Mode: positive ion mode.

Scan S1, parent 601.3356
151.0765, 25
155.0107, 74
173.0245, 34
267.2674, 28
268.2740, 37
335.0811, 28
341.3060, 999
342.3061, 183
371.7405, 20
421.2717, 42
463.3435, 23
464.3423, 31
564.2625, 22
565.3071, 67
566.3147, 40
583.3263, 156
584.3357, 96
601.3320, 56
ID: Probably LPI 18:0, C27H53O12P, as [M+H]+. This scan alone may not settle the call. (p = 0.77). RT 557 s.
Peak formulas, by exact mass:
155.0107 C3H8O5P+
341.3060 C21H41O3+
421.2717 C21H42O6P+
583.3263 C27H52O11P+
601.3320 precursor

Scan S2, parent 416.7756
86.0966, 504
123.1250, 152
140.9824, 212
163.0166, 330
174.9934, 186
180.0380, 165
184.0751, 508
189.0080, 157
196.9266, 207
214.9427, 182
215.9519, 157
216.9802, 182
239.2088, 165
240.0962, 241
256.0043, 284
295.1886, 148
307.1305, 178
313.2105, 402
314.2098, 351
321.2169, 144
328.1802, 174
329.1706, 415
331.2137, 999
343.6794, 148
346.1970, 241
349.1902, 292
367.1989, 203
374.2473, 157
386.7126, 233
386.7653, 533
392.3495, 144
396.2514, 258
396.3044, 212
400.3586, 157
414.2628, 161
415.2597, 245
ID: Losses from the precursor: CH2O to 386.7653. RT 564 s.

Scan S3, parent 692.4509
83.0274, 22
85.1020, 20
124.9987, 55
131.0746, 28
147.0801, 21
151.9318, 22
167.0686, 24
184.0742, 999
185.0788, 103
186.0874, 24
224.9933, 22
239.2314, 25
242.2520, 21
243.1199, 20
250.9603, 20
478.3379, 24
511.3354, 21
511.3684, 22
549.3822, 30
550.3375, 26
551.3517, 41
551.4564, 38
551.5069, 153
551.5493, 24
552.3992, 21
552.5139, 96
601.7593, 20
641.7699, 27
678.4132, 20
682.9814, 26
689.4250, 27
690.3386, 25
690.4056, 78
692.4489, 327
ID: Likely formula C35H66NO10P ([M+H]+, ion C35H67NO10P+). Likely class: Glycerophospholipids. (p = 0.78). RT 566 s.
Peak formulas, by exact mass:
124.9987 C2H6O4P+
184.0742 C12H10NO+
692.4489 precursor

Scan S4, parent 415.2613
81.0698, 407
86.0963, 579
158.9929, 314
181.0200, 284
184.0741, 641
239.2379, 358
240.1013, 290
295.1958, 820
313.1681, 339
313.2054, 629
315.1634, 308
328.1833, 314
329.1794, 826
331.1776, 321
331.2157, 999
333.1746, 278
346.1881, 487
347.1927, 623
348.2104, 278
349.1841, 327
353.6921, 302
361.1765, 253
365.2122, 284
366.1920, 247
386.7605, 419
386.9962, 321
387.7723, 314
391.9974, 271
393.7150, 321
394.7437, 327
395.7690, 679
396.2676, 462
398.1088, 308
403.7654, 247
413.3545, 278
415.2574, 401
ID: Unassigned. RT 566 s.

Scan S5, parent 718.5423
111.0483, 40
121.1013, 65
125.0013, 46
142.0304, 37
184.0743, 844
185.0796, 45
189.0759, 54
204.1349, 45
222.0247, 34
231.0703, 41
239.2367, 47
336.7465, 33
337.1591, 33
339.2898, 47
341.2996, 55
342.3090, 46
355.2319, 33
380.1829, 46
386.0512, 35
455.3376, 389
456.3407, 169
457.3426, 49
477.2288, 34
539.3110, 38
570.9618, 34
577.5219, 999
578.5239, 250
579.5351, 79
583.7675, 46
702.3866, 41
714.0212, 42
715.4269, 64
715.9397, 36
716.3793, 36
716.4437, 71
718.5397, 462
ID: Best ion formula, uncertain: C39H77NO8P+. RT 570 s.

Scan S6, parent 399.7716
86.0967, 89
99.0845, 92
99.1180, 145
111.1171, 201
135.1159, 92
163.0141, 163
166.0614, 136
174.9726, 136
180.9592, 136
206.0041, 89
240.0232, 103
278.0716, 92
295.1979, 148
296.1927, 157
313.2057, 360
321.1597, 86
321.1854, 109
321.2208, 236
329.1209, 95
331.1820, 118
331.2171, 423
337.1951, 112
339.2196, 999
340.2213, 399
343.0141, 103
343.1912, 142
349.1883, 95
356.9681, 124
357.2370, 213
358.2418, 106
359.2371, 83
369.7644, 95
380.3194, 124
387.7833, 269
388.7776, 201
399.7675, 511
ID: Not annotated. RT 571 s.

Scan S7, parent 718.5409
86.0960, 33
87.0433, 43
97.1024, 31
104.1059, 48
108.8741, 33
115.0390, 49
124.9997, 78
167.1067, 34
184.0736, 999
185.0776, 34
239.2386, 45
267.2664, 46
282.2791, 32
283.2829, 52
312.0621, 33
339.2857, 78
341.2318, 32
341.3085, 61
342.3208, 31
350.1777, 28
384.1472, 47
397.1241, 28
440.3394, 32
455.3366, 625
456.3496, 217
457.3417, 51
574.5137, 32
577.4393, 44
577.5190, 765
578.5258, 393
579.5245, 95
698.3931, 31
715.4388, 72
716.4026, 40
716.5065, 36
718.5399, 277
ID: Best ion formula, uncertain: C39H77NO8P+. Likely class: Glycerophospholipids. (p = 0.86). RT 573 s.
Peak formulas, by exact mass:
87.0433 C4H7O2+
104.1059 C5H14NO+
115.0390 C5H7O3+
124.9997 C2H6O4P+
267.2664 C18H35O+
339.2857 C21H39O3+
577.5190 C37H69O4+
578.5258 C33H73NO4P+
718.5399 precursor

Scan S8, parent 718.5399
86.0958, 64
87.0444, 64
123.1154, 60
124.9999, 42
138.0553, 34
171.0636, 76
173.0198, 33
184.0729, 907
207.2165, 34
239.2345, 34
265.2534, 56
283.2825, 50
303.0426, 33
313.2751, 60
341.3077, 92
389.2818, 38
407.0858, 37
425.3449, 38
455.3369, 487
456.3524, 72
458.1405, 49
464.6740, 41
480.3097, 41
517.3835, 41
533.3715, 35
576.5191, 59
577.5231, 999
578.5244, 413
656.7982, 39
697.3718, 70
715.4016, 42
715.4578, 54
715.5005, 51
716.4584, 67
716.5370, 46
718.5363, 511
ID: The ion is C39H77NO8P+. RT 575 s.

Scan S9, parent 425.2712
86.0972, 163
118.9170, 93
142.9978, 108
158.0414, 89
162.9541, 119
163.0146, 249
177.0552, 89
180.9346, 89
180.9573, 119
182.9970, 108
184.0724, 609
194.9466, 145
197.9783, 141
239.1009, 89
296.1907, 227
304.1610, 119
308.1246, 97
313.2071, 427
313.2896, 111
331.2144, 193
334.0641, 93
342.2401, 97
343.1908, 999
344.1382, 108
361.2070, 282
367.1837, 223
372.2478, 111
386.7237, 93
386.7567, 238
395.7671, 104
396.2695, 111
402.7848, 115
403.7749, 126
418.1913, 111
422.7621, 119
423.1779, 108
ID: No confident match or formula. RT 576 s.

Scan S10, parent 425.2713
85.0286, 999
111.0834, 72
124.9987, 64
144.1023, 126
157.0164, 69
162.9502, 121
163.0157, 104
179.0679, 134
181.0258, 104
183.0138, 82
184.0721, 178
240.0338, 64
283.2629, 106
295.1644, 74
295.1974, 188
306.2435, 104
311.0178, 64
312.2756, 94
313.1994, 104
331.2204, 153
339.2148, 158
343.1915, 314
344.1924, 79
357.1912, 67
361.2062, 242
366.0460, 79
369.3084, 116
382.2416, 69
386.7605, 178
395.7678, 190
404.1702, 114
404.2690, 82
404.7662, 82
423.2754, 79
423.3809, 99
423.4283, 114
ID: Not annotated. RT 578 s.

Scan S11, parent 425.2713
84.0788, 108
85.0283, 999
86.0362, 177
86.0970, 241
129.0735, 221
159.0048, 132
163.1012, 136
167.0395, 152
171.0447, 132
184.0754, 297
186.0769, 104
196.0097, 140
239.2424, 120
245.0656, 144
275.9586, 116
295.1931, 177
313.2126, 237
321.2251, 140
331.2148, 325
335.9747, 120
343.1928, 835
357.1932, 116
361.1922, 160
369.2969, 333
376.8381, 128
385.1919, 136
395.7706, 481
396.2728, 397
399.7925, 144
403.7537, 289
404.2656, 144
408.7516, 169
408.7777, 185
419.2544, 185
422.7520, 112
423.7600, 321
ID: Unassigned. RT 581 s.

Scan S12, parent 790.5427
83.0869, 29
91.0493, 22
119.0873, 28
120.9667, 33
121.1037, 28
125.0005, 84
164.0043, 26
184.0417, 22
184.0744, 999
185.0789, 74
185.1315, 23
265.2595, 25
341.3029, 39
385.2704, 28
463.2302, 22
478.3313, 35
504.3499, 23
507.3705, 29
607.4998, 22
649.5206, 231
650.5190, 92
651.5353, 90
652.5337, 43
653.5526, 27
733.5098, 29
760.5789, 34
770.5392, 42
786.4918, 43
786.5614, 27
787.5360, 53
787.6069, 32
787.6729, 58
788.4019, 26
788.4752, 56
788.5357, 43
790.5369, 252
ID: The ion is C45H77NO8P+. Likely class: Glycerophospholipids. This scan alone may not settle the call. (p = 0.95). RT 582 s.
Peak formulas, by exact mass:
125.0005 C2H6O4P+
184.0744 C12H10NO+
649.5206 C43H69O4+
651.5353 C43H71O4+
790.5369 precursor

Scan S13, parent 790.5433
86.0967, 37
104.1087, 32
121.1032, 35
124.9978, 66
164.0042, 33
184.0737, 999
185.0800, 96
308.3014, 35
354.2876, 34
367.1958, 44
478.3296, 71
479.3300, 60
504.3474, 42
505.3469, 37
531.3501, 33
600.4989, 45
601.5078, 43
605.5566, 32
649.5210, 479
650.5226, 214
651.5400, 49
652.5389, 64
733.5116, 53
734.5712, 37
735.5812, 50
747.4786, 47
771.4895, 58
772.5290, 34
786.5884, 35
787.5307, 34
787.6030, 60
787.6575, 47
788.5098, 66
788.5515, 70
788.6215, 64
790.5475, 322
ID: The ion is C45H77NO8P+. Likely class: Glycerophospholipids. This scan alone may not settle the call. (p = 0.95). RT 583 s.
Peak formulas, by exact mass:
600.4989 C38H66NO4+
649.5210 C43H69O4+
733.5116 C43H74O7P+

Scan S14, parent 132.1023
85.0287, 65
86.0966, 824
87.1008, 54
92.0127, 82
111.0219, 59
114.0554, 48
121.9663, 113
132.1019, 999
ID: Tentatively Leucine, CC(C)CC(N)C(=O)O or a related isomer (C6H13NO2, [M+H]+). Likely class: Carboxylic acids and derivatives. This scan alone may not settle the call. (p = 0.65). RT 600 s.
Peak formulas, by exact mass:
86.0966 C5H12N+
132.1019 precursor
Candidates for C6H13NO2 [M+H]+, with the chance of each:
Leucine, CC(C)CC(N)C(=O)O, p=65%
Isoleucine, CCC(C)C(N)C(=O)O, p=4%
something else, p=31%

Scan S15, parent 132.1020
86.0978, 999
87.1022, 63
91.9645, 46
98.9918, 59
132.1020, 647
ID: The ion is C6H14NO2+. This scan alone may not settle the call. RT 602 s.

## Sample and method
Organism: Mus musculus
Acquired on: maXis
Health: autism spectrum disorder model
Project: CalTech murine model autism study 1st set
